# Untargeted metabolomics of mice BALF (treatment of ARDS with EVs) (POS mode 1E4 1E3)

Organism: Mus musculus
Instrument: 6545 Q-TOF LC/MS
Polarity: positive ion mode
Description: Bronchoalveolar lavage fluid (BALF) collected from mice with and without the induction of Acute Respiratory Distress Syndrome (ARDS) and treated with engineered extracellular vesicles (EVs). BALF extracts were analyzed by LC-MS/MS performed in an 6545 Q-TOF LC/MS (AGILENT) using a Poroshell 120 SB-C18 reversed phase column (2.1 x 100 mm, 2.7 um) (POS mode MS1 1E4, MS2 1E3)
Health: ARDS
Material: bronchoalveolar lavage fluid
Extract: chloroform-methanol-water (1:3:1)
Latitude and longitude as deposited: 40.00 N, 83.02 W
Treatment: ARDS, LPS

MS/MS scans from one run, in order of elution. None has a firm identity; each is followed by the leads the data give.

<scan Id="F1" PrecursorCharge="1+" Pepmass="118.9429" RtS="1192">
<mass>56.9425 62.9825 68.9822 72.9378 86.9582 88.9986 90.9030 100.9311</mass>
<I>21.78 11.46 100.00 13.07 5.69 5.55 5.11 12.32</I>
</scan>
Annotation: Reads as inorganic or metal-containing ion. Confidence 0.80.

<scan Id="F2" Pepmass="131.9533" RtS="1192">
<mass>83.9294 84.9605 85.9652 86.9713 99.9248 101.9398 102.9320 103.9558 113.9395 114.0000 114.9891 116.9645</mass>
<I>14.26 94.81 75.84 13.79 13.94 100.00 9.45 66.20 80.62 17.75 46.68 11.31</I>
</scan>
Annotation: Reads as inorganic or metal-containing ion. Confidence 0.80.

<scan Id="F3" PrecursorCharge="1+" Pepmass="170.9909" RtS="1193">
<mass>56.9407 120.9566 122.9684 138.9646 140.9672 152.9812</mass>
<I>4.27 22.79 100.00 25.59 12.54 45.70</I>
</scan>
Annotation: Reads as inorganic or metal-containing ion. Confidence 0.80.

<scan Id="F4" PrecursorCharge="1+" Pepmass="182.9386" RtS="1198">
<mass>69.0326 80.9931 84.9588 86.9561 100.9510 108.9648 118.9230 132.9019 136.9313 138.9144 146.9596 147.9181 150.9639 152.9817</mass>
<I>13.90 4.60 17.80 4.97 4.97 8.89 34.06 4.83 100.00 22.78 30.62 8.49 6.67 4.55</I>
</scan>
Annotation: Reads as inorganic or metal-containing ion. Confidence 0.80.

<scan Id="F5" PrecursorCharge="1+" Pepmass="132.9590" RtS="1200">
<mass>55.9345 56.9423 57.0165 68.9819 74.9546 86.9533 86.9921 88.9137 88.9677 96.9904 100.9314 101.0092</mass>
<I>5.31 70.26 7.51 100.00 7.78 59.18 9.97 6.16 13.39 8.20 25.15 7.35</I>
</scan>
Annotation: Reads as inorganic or metal-containing ion. Confidence 0.80.

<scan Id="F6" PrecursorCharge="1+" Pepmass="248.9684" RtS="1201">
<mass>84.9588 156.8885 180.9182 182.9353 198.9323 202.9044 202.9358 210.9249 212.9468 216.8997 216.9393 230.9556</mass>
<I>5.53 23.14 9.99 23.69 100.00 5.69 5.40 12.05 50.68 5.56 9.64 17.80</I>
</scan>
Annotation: Reads as inorganic or metal-containing ion. Confidence 0.80.

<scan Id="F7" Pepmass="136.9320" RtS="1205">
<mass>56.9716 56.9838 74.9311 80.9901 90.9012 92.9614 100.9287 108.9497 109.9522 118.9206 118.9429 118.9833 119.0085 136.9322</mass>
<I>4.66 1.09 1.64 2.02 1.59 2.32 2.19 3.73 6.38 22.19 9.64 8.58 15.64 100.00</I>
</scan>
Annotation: Reads as inorganic or metal-containing ion. Confidence 0.80.

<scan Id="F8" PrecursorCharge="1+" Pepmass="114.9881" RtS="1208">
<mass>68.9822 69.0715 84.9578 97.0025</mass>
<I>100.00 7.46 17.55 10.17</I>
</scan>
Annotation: Reads as inorganic or metal-containing ion. Confidence 0.80.
